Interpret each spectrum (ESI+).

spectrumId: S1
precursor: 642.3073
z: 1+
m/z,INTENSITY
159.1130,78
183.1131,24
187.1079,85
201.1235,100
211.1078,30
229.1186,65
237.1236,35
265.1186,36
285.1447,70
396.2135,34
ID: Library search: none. Tentative formulas, best first: C26H48N3O15+ (score 0.12, explains 97%). By mass alone: 159.1130 C7H15N2O2+. Retention time: 132 s.

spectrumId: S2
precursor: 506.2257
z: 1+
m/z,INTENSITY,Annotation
116.0708,5,C5H10NO2+
120.0808,3,
128.0820,25,C5H10N3O+
263.1397,4,C14H19N2O3+
333.1448,5,C17H21N2O5+
375.1669,9,C18H23N4O5+
392.1934,17,C18H26N5O5+
429.1661,3,C22H25N2O7+
447.1768,6,C22H27N2O8+
506.2249,100,precursor
ID: Ion formula probably C23H32N5O8+. Retention time: 141 s.

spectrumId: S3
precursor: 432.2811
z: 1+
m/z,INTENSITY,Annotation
102.0551,5,
132.1021,5,
133.0861,100,C6H13O3+
172.0606,4,C7H10NO4+
177.1124,27,C8H17O4+
214.1077,10,C10H16NO4+
221.1385,5,C10H21O5+
229.0826,4,
243.1345,6,
415.2544,12,C18H39O10+
ID: [M+NH4]+ of C18H38O10; probably Nonaethylene glycol, OCCOCCOCCOCCOCCOCCOCCOCCOCCO or a near isomer. Likely class: Organooxygen compounds. Retention time: 145 s.
Ranked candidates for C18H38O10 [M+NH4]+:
Nonaethylene glycol, OCCOCCOCCOCCOCCOCCOCCOCCOCCO, p=0.36
none of these, p=0.64

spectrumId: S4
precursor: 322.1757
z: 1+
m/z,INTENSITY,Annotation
107.0493,41,C7H7O+
120.0809,38,
129.1023,100,
157.0974,21,C7H13N2O2+
165.0549,49,C9H9O3+
166.0865,44,C9H12NO2+
214.0865,27,C13H12NO2+
230.0815,46,C13H12NO3+
258.0763,23,
276.0870,39,
ID: Ion formula probably C16H24N3O4+. A better scan would help confirm this. Retention time: 142 s.
Ranked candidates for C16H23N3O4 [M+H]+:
Val-Gly-Phe, CC(C)C(N)C(=O)NCC(=O)NC(Cc1ccccc1)C(=O)O, p=0.33
none of these, p=0.67

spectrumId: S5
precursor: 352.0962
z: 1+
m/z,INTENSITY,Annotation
120.0810,15,
166.0863,11,C9H12NO2+
210.0764,29,C10H12NO4+
237.1213,22,
267.0794,58,C12H15N2O3S+
283.0744,20,C12H15N2O4S+
285.0898,59,C12H17N2O4S+
292.0823,16,
311.0692,97,C13H15N2O5S+
329.0797,100,
ID: Ion formula probably C15H18N3O5S+. Another ion of the same compound would help confirm this. Retention time: 149 s.

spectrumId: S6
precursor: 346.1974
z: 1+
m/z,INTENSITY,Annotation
120.0809,39,
132.0808,50,C9H10N+
185.1649,23,C10H21N2O+
187.1079,50,C8H15N2O3+
201.1387,100,C13H17N2+
215.1029,25,C9H15N2O4+
229.1338,45,C14H17N2O+
247.1291,19,C10H19N2O5+
249.1236,76,C13H17N2O3+
257.1286,47,C15H17N2O2+
ID: Ion formula probably C15H28N3O6+. Retention time: 126 s.

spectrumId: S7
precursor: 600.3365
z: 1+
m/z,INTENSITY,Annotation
116.0707,7,C5H10NO2+
129.1024,13,
171.0766,27,C7H11N2O3+
175.1079,11,C7H15N2O3+
211.1448,6,C11H19N2O2+
242.1502,10,C11H20N3O3+
270.1451,36,C12H20N3O4+
345.1772,100,C14H25N4O6+
346.1799,6,
426.2354,9,C19H32N5O6+
ID: Ion C26H46N7O9+, likely [M+H]+ of C26H45N7O9; structure open. Retention time: 138 s.

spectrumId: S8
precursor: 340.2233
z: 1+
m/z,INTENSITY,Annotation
167.1545,100,C10H19N2+
168.1577,7,
195.1493,86,C11H19N2O+
196.1528,6,
197.1287,3,
223.1443,89,C12H19N2O2+
224.1479,7,
243.1706,28,C12H23N2O3+
295.1292,4,
340.2234,22,precursor
ID: Ion formula probably C17H30N3O4+. Retention time: 133 s.

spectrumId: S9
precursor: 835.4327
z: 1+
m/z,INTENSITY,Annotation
155.0816,9,C7H11N2O2+
244.1294,12,C10H18N3O4+
394.2451,10,C19H32N5O4+
414.1986,28,
422.2400,9,
511.2513,100,
512.2546,16,
568.2729,46,C24H38N7O9+
592.3096,12,
835.4315,63,precursor
ID: Ion formula probably C37H59N10O12+. Retention time: 126 s.

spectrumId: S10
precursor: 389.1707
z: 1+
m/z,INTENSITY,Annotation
116.0708,87,C5H10NO2+
132.0657,34,C5H10NO3+
132.1020,39,C6H14NO2+
171.1130,41,C8H15N2O2+
201.1235,58,C9H17N2O3+
219.1341,57,C9H19N2O4+
245.1498,39,
258.1449,42,
341.1500,100,C19H21N2O4+
389.1708,73,precursor
ID: Ion formula probably C20H25N2O6+. Retention time: 129 s.

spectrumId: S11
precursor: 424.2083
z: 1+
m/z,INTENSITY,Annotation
132.1021,6,C6H14NO2+
136.0759,80,C8H10NO+
197.1287,7,C10H17N2O2+
202.0864,15,C12H12NO2+
213.1237,6,C10H17N2O3+
243.1342,28,C11H19N2O4+
247.1080,7,C13H15N2O3+
265.1186,100,C13H17N2O4+
266.1221,7,
293.1135,35,C14H17N2O5+
ID: [M+H]+ of C20H29N3O7; a weak lead is Tyr-Leu-Glu, CC(C)CC(NC(=O)C(N)Cc1ccc(O)cc1)C(=O)NC(CCC(=O)O)C(=O)O or something close to it. Retention time: 148 s.

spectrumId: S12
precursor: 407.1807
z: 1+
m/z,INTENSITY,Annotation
116.0707,29,C5H10NO2+
120.0809,45,
233.1651,58,C14H21N2O+
263.1393,86,C14H19N2O3+
264.1234,26,C14H18NO4+
323.1969,100,C17H27N2O4+
341.1500,38,C19H21N2O4+
353.2074,22,
371.2180,23,
389.1710,58,C20H25N2O6+
ID: Ion formula probably C20H27N2O7+. Retention time: 128 s.

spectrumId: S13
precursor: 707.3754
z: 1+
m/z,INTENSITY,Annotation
155.0817,14,C7H11N2O2+
286.1399,31,C12H20N3O5+
325.1507,13,C14H21N4O5+
383.1928,100,C17H27N4O6+
384.1959,11,
394.2452,11,C19H32N5O4+
422.2400,13,
440.2143,40,C19H30N5O7+
592.3098,13,C27H42N7O8+
707.3738,49,precursor
ID: Ion C32H51N8O10+, likely [M+H]+ of C32H50N8O10; structure open. Retention time: 127 s.

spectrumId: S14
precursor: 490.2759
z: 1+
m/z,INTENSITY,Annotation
116.0707,30,C5H10NO2+
129.1024,16,
171.0766,25,C7H11N2O3+
202.1074,17,C9H16NO4+
232.1183,19,C10H18NO5+
286.1400,69,C12H20N3O5+
406.2340,90,C21H32N3O5+
436.2445,43,C22H34N3O6+
454.2552,100,C22H36N3O7+
455.2582,16,
ID: Ion formula probably C22H40N3O9+. A better scan would help confirm this. Retention time: 131 s.

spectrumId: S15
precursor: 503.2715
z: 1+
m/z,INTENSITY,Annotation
116.0708,5,C5H10NO2+
129.1023,100,
200.1283,11,C10H18NO3+
242.1865,8,C12H24N3O2+
243.1343,11,C11H19N2O4+
259.1291,7,C11H19N2O5+
276.1557,44,C11H22N3O5+
277.1594,5,
389.2386,10,C17H33N4O6+
503.2735,17,precursor
ID: Ion C22H39N4O9+, likely [M+H]+ of C22H38N4O9; structure open. Retention time: 132 s.

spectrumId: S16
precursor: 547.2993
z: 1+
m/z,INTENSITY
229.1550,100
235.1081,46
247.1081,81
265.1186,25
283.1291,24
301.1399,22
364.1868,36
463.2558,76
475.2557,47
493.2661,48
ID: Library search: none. Tentative formulas, best first: C27H44N2NaO8+ (score 0.23, explains 84%). Retention time: 141 s.

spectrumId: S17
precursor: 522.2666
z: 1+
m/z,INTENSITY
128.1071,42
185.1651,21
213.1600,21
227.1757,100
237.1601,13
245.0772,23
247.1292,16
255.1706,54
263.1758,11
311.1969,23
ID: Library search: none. Tentative formulas, best first: C22H40N3O11+ (score 0.10, explains 93%). By mass alone: 128.1071 C7H14NO+. Retention time: 143 s.

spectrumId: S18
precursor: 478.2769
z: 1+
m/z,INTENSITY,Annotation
114.0915,29,C6H12NO+
116.0708,11,C5H10NO2+
129.1024,12,
171.1493,21,C9H19N2O+
199.1442,23,C10H19N2O2+
213.1600,100,C11H21N2O2+
217.1548,12,C10H21N2O3+
241.1549,68,C12H21N2O3+
297.1812,19,C15H25N2O4+
365.1791,14,
ID: Ion formula probably C21H40N3O9+. Retention time: 148 s.

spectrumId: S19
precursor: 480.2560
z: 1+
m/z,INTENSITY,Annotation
120.0809,17,
156.0770,36,C6H10N3O2+
159.1130,65,C7H15N2O2+
183.1130,22,C9H15N2O2+
187.1079,66,C8H15N2O3+
201.1235,100,C9H17N2O3+
211.1078,30,C10H15N2O3+
229.1186,52,C10H17N2O4+
285.1449,34,C13H21N2O5+
366.1641,21,
ID: Ion C20H38N3O10+, likely [M+H]+ of C20H37N3O10; structure open. Retention time: 139 s.

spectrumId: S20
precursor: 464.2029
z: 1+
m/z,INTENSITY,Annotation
171.0767,42,C7H11N2O3+
210.0916,58,C14H12NO+
227.1756,36,C12H23N2O2+
240.1021,85,C15H14NO2+
258.1128,83,C15H16NO3+
276.1233,75,C15H18NO4+
285.1236,100,C16H17N2O3+
303.1344,38,C16H19N2O4+
410.1716,29,C22H24N3O5+
428.1821,54,C22H26N3O6+
ID: Ion C22H30N3O8+, likely [M+H]+ of C22H29N3O8; structure open. Retention time: 141 s.

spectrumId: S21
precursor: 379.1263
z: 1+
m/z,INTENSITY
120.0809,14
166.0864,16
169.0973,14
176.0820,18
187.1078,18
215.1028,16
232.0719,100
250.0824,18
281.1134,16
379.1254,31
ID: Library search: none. No confident formula. By mass alone: 169.0973 C8H13N2O2+, 166.0864 C9H12NO2+. Retention time: 139 s.

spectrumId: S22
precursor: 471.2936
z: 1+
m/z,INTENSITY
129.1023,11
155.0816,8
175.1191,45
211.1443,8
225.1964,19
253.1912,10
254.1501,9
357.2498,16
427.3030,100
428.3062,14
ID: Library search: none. No confident formula. Neutral losses: CO2 to 427.3030. By mass alone: 155.0816 C7H11N2O2+. Retention time: 138 s.

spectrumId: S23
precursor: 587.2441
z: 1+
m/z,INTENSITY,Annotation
116.0707,20,C5H10NO2+
129.1023,12,
263.1393,45,C14H19N2O3+
341.1500,100,
342.1534,12,
371.1608,14,
389.1709,39,C20H25N2O6+
407.1817,19,C20H27N2O7+
551.2238,59,C26H35N2O11+
552.2270,10,
ID: Ion formula probably C26H39N2O13+. Retention time: 127 s.

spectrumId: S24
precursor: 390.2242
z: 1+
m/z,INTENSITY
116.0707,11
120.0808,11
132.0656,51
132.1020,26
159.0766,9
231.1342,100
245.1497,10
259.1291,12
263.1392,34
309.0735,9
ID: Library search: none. No confident formula. By mass alone: 159.0766 C6H11N2O3+, 132.1020 C6H14NO2+, 132.0656 C5H10NO3+, 116.0707 C5H10NO2+. Retention time: 137 s.

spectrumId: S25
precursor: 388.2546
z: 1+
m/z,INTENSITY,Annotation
116.0708,18,
129.1024,14,
132.1021,15,
133.0861,100,C6H13O3+ (*CCOCCOCCO)
173.1287,16,
177.1124,27,C8H17O4+ (*CCOCCOCCOCCO)
189.1235,14,
201.1236,17,
276.1682,21,
371.2282,21,C16H35O9+
ID: [M+NH4]+ of C16H34O9, probably Octaethylene glycol, OCCOCCOCCOCCOCCOCCOCCOCCO. A better scan would help confirm this. Retention time: 134 s.
Ranked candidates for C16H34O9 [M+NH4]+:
Octaethylene glycol, OCCOCCOCCOCCOCCOCCOCCOCCO, p=0.78
none of these, p=0.22

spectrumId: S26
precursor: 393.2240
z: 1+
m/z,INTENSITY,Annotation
196.0970,14,C10H14NO3+
201.1235,31,C9H17N2O3+
229.1186,17,C10H17N2O4+
231.1707,15,C11H23N2O3+
281.1136,16,
309.1812,100,C16H25N2O4+
311.0691,13,
329.0798,23,
339.1920,23,C17H27N2O5+
357.2025,46,C17H29N2O6+
ID: Ion formula probably C17H33N2O8+. Retention time: 144 s.

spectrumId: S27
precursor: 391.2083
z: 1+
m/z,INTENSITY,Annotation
112.0758,61,C6H10NO+
116.0707,11,C5H10NO2+
120.0809,41,
149.0235,10,C8H5O3+
166.0865,34,C9H12NO2+
229.1550,52,C11H21N2O3+
263.1391,9,C14H19N2O3+
271.1656,100,C13H23N2O4+
272.1691,12,
355.1867,77,C17H27N2O6+
ID: Ion C17H31N2O8+, likely [M+H]+ of C17H30N2O8; structure open. Likely class: Carboxylic acids and derivatives. Retention time: 146 s.

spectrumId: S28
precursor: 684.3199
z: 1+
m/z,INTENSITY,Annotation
128.1071,37,C7H14NO+
185.1651,27,C10H21N2O+
213.1600,29,C11H21N2O2+
227.1757,100,C12H23N2O2+
255.1707,79,C13H23N2O3+
263.1758,29,C15H23N2O2+
291.1706,23,C16H23N2O3+
311.1969,53,C16H27N2O4+
402.2242,22,
438.2245,37,C21H32N3O7+
ID: Ion formula probably C29H46N7O12+. Another ion of the same compound would help confirm this. Retention time: 146 s.

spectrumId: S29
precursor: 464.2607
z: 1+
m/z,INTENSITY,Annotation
221.1287,33,C12H17N2O2+
249.1237,36,C13H17N2O3+
251.1394,20,C13H19N2O3+
261.1237,44,
267.1343,39,
269.1500,18,C13H21N2O4+
297.1451,19,
380.2184,100,C19H30N3O5+
392.2185,86,C20H30N3O5+
410.2292,30,C20H32N3O6+
ID: Ion formula probably C20H38N3O9+. Another ion of the same compound would help confirm this. Retention time: 147 s.

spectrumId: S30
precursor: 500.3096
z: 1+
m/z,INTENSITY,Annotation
132.0657,33,C5H10NO3+
171.1494,26,C9H19N2O+
175.1191,10,C6H15N4O2+
199.1443,34,C10H19N2O2+
256.1658,100,C12H22N3O3+
270.1817,13,C13H24N3O3+
341.2551,41,C17H33N4O3+
369.2500,9,C18H33N4O4+
385.2562,40,C19H35N3O5+•
386.2596,19,
ID: Ion formula probably C23H42N5O7+. Retention time: 145 s.

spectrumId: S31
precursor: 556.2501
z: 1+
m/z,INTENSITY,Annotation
132.1020,45,C6H14NO2+
166.0865,83,C9H12NO2+
279.1342,100,C14H19N2O4+
291.1348,30,C15H19N2O4+
307.1289,72,C15H19N2O5+
309.1448,55,C15H21N2O5+
319.1294,65,C16H19N2O5+
327.1547,42,C15H23N2O6+
337.1396,40,C16H21N2O6+
472.2082,43,C24H30N3O7+
ID: Ion formula probably C25H38N3O11+. Another ion of the same compound would help confirm this. Retention time: 131 s.

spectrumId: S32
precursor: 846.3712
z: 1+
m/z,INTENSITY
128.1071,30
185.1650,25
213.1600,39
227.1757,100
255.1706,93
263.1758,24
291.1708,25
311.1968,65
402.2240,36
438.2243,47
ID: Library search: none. No confident formula. By mass alone: 128.1071 C7H14NO+. Retention time: 144 s.

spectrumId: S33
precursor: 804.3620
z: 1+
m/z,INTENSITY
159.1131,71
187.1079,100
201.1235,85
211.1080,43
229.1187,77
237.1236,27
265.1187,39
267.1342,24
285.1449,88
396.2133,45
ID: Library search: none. No confident formula. By mass alone: 159.1131 C7H15N2O2+. Retention time: 125 s.

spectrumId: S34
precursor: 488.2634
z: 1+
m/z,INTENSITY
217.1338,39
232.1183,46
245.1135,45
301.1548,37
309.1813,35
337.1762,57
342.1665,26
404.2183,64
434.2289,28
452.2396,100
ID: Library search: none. No confident formula. Retention time: 142 s.

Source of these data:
Source: Actinobacteria bacterium OK074
Acquired on: Q Exactive
Preparation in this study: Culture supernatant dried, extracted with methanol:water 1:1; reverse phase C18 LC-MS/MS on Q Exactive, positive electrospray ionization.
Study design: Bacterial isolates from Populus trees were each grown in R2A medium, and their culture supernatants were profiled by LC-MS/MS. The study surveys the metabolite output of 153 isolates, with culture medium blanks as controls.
Extract: methanol-water (1:1)
Material: culture supernatant
Medium: R2A
Strain: Actinobacteria bacterium OK074
Method: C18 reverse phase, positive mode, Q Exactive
Study: Populus trees 153 microbial isolates
MassIVE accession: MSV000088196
